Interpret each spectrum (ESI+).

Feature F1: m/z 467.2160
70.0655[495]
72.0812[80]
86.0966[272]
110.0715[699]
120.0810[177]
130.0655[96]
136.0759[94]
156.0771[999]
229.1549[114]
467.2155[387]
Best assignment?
Ion formula C24H32N2NaO6+; adduct and structure open. Another ion of the same compound would help confirm this. Retention 173 s.

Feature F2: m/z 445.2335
70.0656[500] [C4H8N+]
72.0812[750] [C4H10N+]
84.0811[232] [C5H10N+]
86.0966[999] [C5H12N+]
89.0599[320]
137.0600[475] [C8H9O2+]
226.1231[464] [C15H16NO+]
250.1439[855] [C14H20NO3+]
267.1703[712] [C14H23N2O3+]
445.2349[240] [C24H33N2O6+ (precursor)]
Identity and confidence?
[M+H]+ of C24H32N2O6; best candidate, uncertain: JBIR-94, COc1cc(CCC(=O)NCCCCNC(=O)CCc2ccc(O)c(OC)c2)ccc1O. Class: Phenols. (p = 0.59). Retention 173 s.
Structure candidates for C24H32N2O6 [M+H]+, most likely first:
JBIR-94, COc1cc(CCC(=O)NCCCCNC(=O)CCc2ccc(O)c(OC)c2)ccc1O: 0.59
COc1ccc(CCC(=O)NCCCCNC(=O)CCc2ccc(OC)c(O)c2)cc1O (in silico): 0.03
none of these: 0.38

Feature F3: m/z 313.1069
120.0809[83]
221.0965[135] [C16H13O+ (C2H4O4 lost)]
225.0914[107] [C15H13O2+ (C3H4O3 lost)]
249.0911[249] [C17H13O2+ (CH2O2 + H2O lost)]
253.0860[115] [C16H13O3+ (C2H4O2 lost)]
267.1016[499] [C17H15O3+ (CH2O2 lost)]
268.1049[98]
277.0858[81] [C18H13O3+ (2 H2O lost)]
295.0962[999] [C18H15O4+ (H2O lost)]
296.0996[214]
Which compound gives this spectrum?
Ion C18H17O5+, likely [M+H]+ of C18H16O5; structure open. (p = 0.89). Retention 173 s.

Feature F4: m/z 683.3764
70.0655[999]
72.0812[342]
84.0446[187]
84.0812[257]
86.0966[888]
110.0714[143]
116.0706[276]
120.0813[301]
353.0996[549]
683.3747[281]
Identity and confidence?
Fragments with one fitting formula: 116.0706 C5H10NO2+, 110.0714 C5H8N3+, 86.0966 C5H12N+, 84.0812 C5H10N+, 84.0446 C4H6NO+, 72.0812 C4H10N+, 70.0655 C4H8N+. Candidate ion formulas, none certain: C34H55N2O12+ (score 0.13, explains 96%). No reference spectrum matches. Retention 173 s.

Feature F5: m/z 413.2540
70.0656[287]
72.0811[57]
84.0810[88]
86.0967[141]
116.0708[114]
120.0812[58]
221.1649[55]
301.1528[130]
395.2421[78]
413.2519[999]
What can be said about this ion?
Fragments with one fitting formula: 116.0708 C5H10NO2+, 86.0967 C5H12N+, 84.0810 C5H10N+, 72.0811 C4H10N+, 70.0656 C4H8N+. No confident formula. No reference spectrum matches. Retention 174 s.

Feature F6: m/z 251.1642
59.0496[240] [C3H7O+]
81.0702[258] [C6H9+]
104.1071[999]
135.0807[386] [C9H11O+]
149.0963[280] [C10H13O+]
173.0960[265] [C12H13O+ (C3H10O2 lost)]
191.1432[332] [C13H19O+ (C2H4O2 lost)]
215.1435[385] [C15H19O+ (2 H2O lost)]
233.1545[411] [C15H21O2+ (H2O lost)]
251.1636[350] [C15H23O3+ (precursor)]
Annotation?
Ion formula C15H23O3+; adduct and structure open. (p = 1.00). Retention 174 s.

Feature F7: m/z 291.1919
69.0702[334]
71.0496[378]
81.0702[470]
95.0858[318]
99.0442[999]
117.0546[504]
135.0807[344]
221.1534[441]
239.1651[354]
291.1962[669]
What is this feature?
Candidate ion formulas, none certain: C13H27N2O5+ (score 0.55, explains 80%). Top candidate: [M+H]+ of C13H26N2O5. Assuming C13H27N2O5+: peaks explained: 135.0807 C9H11O+, 117.0546 C5H9O3+, 99.0442 C5H7O2+, 95.0858 C7H11+, 81.0702 C6H9+, 71.0496 C4H7O+, 69.0702 C5H9+. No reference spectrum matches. Retention 175 s.

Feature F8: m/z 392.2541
57.0704[81] [C4H9+]
71.0859[115] [C5H11+]
86.0966[999] [C5H12N+]
120.0809[780]
149.0236[615] [C8H5O3+]
199.1806[194] [C11H23N2O+]
227.1758[76] [C12H23N2O2+]
233.1651[496] [C14H21N2O+]
234.1683[79]
261.1597[129] [C15H21N2O2+]
Which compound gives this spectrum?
Tentatively Leu-Phe-Ile, CCC(C)C(NC(=O)C(Cc1ccccc1)NC(=O)C(N)CC(C)C)C(=O)O or a related isomer (C21H33N3O4, [M+H]+). (p = 0.53). Retention 175 s.
Structure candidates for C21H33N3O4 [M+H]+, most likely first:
Ile-Phe-Ile, CCC(C)C(N)C(=O)NC(Cc1ccccc1)C(=O)NC(C(=O)O)C(C)CC: 0.09
Leu-Phe-Ile, CCC(C)C(NC(=O)C(Cc1ccccc1)NC(=O)C(N)CC(C)C)C(=O)O: 0.07
Leu-Phe-Leu, CC(C)CC(N)C(=O)NC(Cc1ccccc1)C(=O)NC(CC(C)C)C(=O)O: 0.05
Ile-Phe-Leu, CCC(C)C(N)C(=O)NC(Cc1ccccc1)C(=O)NC(CC(C)C)C(=O)O: 0.03
none of these: 0.76

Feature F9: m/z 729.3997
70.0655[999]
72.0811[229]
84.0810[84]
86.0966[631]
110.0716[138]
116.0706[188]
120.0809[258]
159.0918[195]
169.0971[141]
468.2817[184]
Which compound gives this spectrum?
Fragments with one fitting formula: 159.0918 C10H11N2+, 116.0706 C5H10NO2+, 86.0966 C5H12N+, 84.0810 C5H10N+, 72.0811 C4H10N+, 70.0655 C4H8N+. No confident formula. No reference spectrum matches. Retention 175 s.

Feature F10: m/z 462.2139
70.0656[236] [C4H8N+]
86.0966[283] [C5H12N+]
99.0554[710] [C4H7N2O+]
132.0809[376] [C9H10N+]
159.0920[275] [C10H11N2+]
180.1022[310] [C10H14NO2+]
187.0869[999] [C11H11N2O+]
188.0706[390] [C11H10NO2+]
230.1291[518] [C13H16N3O+]
258.1238[586] [C14H16N3O2+]
What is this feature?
[M+H]+ of C25H27N5O4; probably CC(N)C(=O)NC(Cc1c[nH]c2ccccc12)C(=O)NC(Cc1c[nH]c2ccccc12)C(=O)O or a near isomer. Class: Polypeptides. (p = 0.75). Retention 176 s.
Structure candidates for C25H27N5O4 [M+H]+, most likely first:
CC(N)C(=O)NC(Cc1c[nH]c2ccccc12)C(=O)NC(Cc1c[nH]c2ccccc12)C(=O)O: 0.75
CC(NC(=O)C(N)Cc1c[nH]c2ccccc12)C(=O)NC(Cc1c[nH]c2ccccc12)C(=O)O: 0.06
none of these: 0.19

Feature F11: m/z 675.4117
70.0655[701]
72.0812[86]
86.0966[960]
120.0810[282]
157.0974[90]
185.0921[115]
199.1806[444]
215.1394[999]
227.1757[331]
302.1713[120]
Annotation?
Fragments with one fitting formula: 157.0974 C7H13N2O2+, 86.0966 C5H12N+, 72.0812 C4H10N+, 70.0655 C4H8N+. No confident formula. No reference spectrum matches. Retention 176 s.

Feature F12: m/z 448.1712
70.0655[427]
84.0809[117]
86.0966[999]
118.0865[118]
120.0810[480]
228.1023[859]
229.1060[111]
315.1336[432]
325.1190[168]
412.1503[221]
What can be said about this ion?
Losses from the precursor: 2 H2O to 412.1503. Candidate ion formulas, none certain: C21H26N3O8+ (score 0.58, explains 94%). Top candidate: [M+H]+ of C21H25N3O8. Assuming C21H26N3O8+: fragments: 412.1503 C21H22N3O6+, 325.1190 C18H17N2O4+, 315.1336 C17H19N2O4+, 228.1023 C14H14NO2+, 118.0865 C5H12NO2+, 86.0966 C5H12N+, 84.0809 C5H10N+, 70.0655 C4H8N+. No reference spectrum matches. Retention 176 s.

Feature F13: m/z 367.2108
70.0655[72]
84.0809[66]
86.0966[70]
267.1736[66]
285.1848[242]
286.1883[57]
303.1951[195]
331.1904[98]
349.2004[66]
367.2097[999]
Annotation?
Losses from the precursor: H2O to 349.2004, 2 H2O to 331.1904, CH2O2 + H2O to 303.1951. Fragments with one fitting formula: 86.0966 C5H12N+, 84.0809 C5H10N+, 70.0655 C4H8N+. No confident formula. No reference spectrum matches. Retention 176 s.

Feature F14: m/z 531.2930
70.0655[999] [C4H8N+]
72.0811[755] [C4H10N+]
86.0966[874] [C5H12N+]
116.0706[290] [C5H10NO2+]
120.0811[283]
130.0651[530] [C9H8N+]
140.0683[361]
159.0918[599] [C10H11N2+]
273.1344[604]
301.1297[428] [C15H17N4O3+]
What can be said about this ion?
Ion C26H39N6O6+, likely [M+H]+ of C26H38N6O6; structure open. (p = 0.80). Retention 177 s.
Structure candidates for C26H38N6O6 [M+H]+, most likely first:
CCC(C)C(NC(=O)C(NC(=O)C(Cc1c[nH]c2ccccc12)NC(=O)C(N)CC(N)=O)C(C)C)C(=O)O (in silico): 0.07
CC(C)CC(NC(=O)C(NC(=O)C(Cc1c[nH]c2ccccc12)NC(=O)C(N)CC(N)=O)C(C)C)C(=O)O (in silico): 0.04
none of these: 0.89

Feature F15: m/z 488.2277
70.0655[976] [C4H8N+]
86.0966[595] [C5H12N+]
116.0707[258] [C5H10NO2+]
120.0809[293]
159.0919[246] [C10H11N2+]
214.0976[302] [C12H12N3O+]
229.1550[999] [C11H21N2O3+]
233.1651[219] [C14H21N2O+]
263.1393[268] [C14H19N2O3+]
344.1612[388] [C18H22N3O4+]
Annotation?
[M+H]+ of C27H29N5O4; probably NC(Cc1c[nH]c2ccccc12)C(=O)NC(Cc1c[nH]c2ccccc12)C(=O)N1CCCC1C(=O)O or a near isomer. (p = 0.72). Retention 177 s.
Structure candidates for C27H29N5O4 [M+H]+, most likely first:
NC(Cc1c[nH]c2ccccc12)C(=O)NC(Cc1c[nH]c2ccccc12)C(=O)N1CCCC1C(=O)O: 0.72
none of these: 0.28

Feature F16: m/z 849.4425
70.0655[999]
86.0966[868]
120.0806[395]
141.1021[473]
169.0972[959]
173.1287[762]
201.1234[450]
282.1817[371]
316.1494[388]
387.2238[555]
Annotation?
Fragments with one fitting formula: 86.0966 C5H12N+, 70.0655 C4H8N+. No confident formula. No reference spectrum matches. Retention 178 s.

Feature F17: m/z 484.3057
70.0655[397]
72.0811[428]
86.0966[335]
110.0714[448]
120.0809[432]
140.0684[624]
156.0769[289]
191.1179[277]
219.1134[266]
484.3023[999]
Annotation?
Fragments with one fitting formula: 156.0769 C6H10N3O2+, 110.0714 C5H8N3+, 86.0966 C5H12N+, 72.0811 C4H10N+, 70.0655 C4H8N+. No confident formula. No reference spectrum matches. Retention 178 s.

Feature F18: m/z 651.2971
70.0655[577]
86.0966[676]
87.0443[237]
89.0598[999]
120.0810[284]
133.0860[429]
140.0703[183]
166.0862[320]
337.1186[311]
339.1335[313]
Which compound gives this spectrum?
Fragments with one fitting formula: 89.0598 C4H9O2+, 87.0443 C4H7O2+, 86.0966 C5H12N+, 70.0655 C4H8N+. Candidate ion formulas, none certain: C28H47N2O15+ (score 0.35, explains 96%). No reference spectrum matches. Retention 178 s.

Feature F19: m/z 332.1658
70.0655[314] [C4H8N+]
109.0449[42] [C7H6F+]
123.0605[52] [C8H8F+]
131.0493[41] [C9H7O+]
149.0600[110] [C9H9O2+]
153.0548[78] [C8H9O3+]
163.0920[44] [C11H12F+]
178.1030[44] [C11H13FN+]
192.1184[216] [C12H15FN+]
332.1658[999] [C19H23FNO3+ (precursor)]
Which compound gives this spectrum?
[M+H]+ of C19H22FNO3; best candidate, uncertain: COc1cc(OCC2CNCCC2c2ccc(F)cc2)ccc1O. Class: Piperidines. (p = 0.64). Retention 178 s.
Structure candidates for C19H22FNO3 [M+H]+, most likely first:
COc1cc(OCC2CNCCC2c2ccc(F)cc2)ccc1O: 0.64
COc1ccc(OCC2CNCCC2c2ccc(F)cc2)cc1O: 0.07
none of these: 0.29

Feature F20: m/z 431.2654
70.0655[217] [C4H8N+]
86.0966[999] [C5H12N+]
132.0809[137] [C9H10N+]
141.1024[815] [C7H13N2O+]
159.0920[405] [C10H11N2+]
187.0866[140] [C11H11N2O+]
272.1760[257] [C16H22N3O+]
300.1705[271] [C17H22N3O2+]
301.1514[168]
318.1816[127] [C17H24N3O3+]
Which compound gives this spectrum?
Ion C23H35N4O4+, likely [M+H]+ of C23H34N4O4; structure open. (p = 1.00). Retention 178 s.
Structure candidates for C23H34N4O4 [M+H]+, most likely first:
CCC(C)C(N)C(=O)NC(Cc1c[nH]c2ccccc12)C(=O)NC(C(=O)O)C(C)CC: 0.06
CCC(C)C(NC(=O)C(Cc1c[nH]c2ccccc12)NC(=O)C(N)CC(C)C)C(=O)O: 0.04
none of these: 0.90

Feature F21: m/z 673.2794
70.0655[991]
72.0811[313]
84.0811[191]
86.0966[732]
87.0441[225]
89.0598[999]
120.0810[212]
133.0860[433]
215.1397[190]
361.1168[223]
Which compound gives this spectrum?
Fragments with one fitting formula: 89.0598 C4H9O2+, 87.0441 C4H7O2+, 86.0966 C5H12N+, 84.0811 C5H10N+, 72.0811 C4H10N+, 70.0655 C4H8N+. No confident formula. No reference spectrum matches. Retention 179 s.

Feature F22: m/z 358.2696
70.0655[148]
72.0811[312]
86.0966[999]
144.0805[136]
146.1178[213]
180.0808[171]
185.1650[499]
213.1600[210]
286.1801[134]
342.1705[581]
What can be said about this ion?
Fragments with one fitting formula: 146.1178 C7H16NO2+, 144.0805 C10H10N+, 86.0966 C5H12N+, 72.0811 C4H10N+, 70.0655 C4H8N+. No confident formula. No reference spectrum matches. Retention 179 s.

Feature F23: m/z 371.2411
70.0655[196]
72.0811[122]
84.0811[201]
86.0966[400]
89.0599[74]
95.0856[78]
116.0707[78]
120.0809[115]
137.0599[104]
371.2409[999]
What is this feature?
Fragments with one fitting formula: 116.0707 C5H10NO2+, 95.0856 C7H11+, 89.0599 C4H9O2+, 86.0966 C5H12N+, 84.0811 C5H10N+, 72.0811 C4H10N+, 70.0655 C4H8N+. No confident formula. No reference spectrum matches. Retention 179 s.

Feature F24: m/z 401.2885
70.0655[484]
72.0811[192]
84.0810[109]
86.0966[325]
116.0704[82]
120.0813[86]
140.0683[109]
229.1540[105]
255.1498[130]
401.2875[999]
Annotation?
Fragments with one fitting formula: 116.0704 C5H10NO2+, 86.0966 C5H12N+, 84.0810 C5H10N+, 72.0811 C4H10N+, 70.0655 C4H8N+. No confident formula. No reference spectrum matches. Retention 179 s.

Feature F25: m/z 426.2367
70.0655[382] [C4H8N+]
72.0810[136] [C4H10N+]
84.0809[164] [C5H10N+]
86.0966[999] [C5H12N+]
116.0707[105] [C5H10NO2+]
120.0809[890]
121.0842[92]
233.1650[501] [C14H21N2O+]
261.1609[141] [C15H21N2O2+]
409.2205[112]
What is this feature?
Tentatively Leu-Phe-Phe, CC(C)CC(N)C(=O)NC(Cc1ccccc1)C(=O)NC(Cc1ccccc1)C(=O)O or a related isomer (C24H31N3O4, [M+H]+). (p = 0.52). Retention 180 s.
Structure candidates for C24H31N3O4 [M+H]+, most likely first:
Phe-Leu-Phe, CC(C)CC(NC(=O)C(N)Cc1ccccc1)C(=O)NC(Cc1ccccc1)C(=O)O: 0.25
Leu-Phe-Phe, CC(C)CC(N)C(=O)NC(Cc1ccccc1)C(=O)NC(Cc1ccccc1)C(=O)O: 0.14
Phe-Phe-Leu, CC(C)CC(NC(=O)C(Cc1ccccc1)NC(=O)C(N)Cc1ccccc1)C(=O)O: 0.04
Phe-Ile-Phe, CCC(C)C(NC(=O)C(N)Cc1ccccc1)C(=O)NC(Cc1ccccc1)C(=O)O: 0.03
none of these: 0.54

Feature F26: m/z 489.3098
70.0655[339] [C4H8N+]
86.0966[999] [C5H12N+]
104.0529[143]
120.0808[74]
159.0919[76] [C10H11N2+]
172.1156[232]
217.1372[643]
229.1548[248] [C11H21N2O3+]
245.1320[337] [C19H17+]
245.1858[315] [C12H25N2O3+]
What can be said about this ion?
Ion C26H41N4O5+, likely [M+H]+ of C26H40N4O5; structure open. This scan alone may not settle the call. (p = 0.80). Retention 180 s.

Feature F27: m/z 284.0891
84.0810[44] [C5H10N+]
89.0598[157] [C4H9O2+]
95.0858[34] [C7H11+]
107.0492[161] [C7H7O+]
133.0647[34] [C9H9O+]
133.0861[85]
136.0370[161]
239.1173[42]
239.1486[45]
284.0891[999] [C11H14N3O6+ (precursor)]
What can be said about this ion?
Ion formula probably C11H14N3O6+. May be an in-source fragment. (p = 0.80). Retention 181 s.

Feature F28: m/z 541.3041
70.0655[949] [C4H8N+]
72.0811[419] [C4H10N+]
86.0966[816] [C5H12N+]
120.0809[752]
136.0758[733] [C8H10NO+]
201.1231[197] [C9H17N2O3+]
219.1498[276] [C13H19N2O+]
229.1547[999] [C11H21N2O3+]
247.1441[173] [C14H19N2O2+]
295.1653[307] [C15H23N2O4+]
Best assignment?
Ion C29H41N4O6+, likely [M+H]+ of C29H40N4O6; structure open. This scan alone may not settle the call. (p = 0.84). Retention 181 s.
Structure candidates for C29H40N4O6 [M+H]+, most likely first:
CCC(C)C(NC(=O)C(Cc1ccc(O)cc1)NC(=O)C(Cc1ccccc1)NC(=O)C(N)C(C)C)C(=O)O (in silico): 0.10
none of these: 0.90

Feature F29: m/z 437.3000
70.0655[311] [C4H8N+]
72.0810[91] [C4H10N+]
84.0810[107] [C5H10N+]
86.0965[261] [C5H12N+]
109.1011[85] [C8H13+]
120.0811[111]
123.0553[999] [C6H7N2O+]
186.0916[93] [C12H12NO+]
188.0706[154] [C11H10NO2+]
437.3059[452] [C24H41N2O5+ (precursor)]
Identity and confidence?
Ion formula probably C24H41N2O5+. This scan alone may not settle the call. (p = 0.66). Retention 181 s.

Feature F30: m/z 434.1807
70.0655[299]
72.0812[109]
84.0809[137]
86.0967[279]
107.0493[999] [C7H7O+]
116.0708[143]
120.0807[175]
203.0706[118] [C12H11O3+]
227.0711[110] [C14H11O3+]
321.1129[130] [C20H17O4+]
Which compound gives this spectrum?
Ion formula C22H28NO8+; adduct and structure open. This scan alone may not settle the call. (p = 0.94). Retention 182 s.

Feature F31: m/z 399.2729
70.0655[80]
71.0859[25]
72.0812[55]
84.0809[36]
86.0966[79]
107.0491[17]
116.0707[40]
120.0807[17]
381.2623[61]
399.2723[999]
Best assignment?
Losses from the precursor: H2O to 381.2623. Fragments with one fitting formula: 116.0707 C5H10NO2+, 86.0966 C5H12N+, 84.0809 C5H10N+, 72.0812 C4H10N+, 71.0859 C5H11+, 70.0655 C4H8N+. No confident formula. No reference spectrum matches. Retention 182 s.

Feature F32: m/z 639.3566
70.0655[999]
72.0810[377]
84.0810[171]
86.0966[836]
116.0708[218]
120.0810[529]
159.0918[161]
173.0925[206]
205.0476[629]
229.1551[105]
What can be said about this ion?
Fragments with one fitting formula: 173.0925 C7H13N2O3+, 159.0918 C10H11N2+, 116.0708 C5H10NO2+, 86.0966 C5H12N+, 84.0810 C5H10N+, 72.0810 C4H10N+, 70.0655 C4H8N+. No confident formula. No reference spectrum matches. Retention 182 s.

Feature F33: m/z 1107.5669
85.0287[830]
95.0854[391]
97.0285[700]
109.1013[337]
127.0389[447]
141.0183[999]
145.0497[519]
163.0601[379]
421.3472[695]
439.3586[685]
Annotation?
Fragments with one fitting formula: 109.1013 C8H13+, 95.0854 C7H11+, 85.0287 C4H5O2+. No confident formula. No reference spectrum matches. Retention 183 s.

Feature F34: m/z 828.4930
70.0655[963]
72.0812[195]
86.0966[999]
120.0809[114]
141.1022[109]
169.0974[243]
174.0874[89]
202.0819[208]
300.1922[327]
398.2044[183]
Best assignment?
Fragments with one fitting formula: 174.0874 C6H12N3O3+, 86.0966 C5H12N+, 72.0812 C4H10N+, 70.0655 C4H8N+. No confident formula. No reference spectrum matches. Retention 183 s.

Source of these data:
Organism or sample type: Mus musculus
Acquired on: Q Exactive
Preparation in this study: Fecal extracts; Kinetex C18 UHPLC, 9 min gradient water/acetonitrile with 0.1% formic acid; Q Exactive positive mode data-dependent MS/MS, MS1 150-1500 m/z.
Material: feces
Strain: C57BL/6N
Method: C18 UHPLC, Q Exactive, positive mode
Title: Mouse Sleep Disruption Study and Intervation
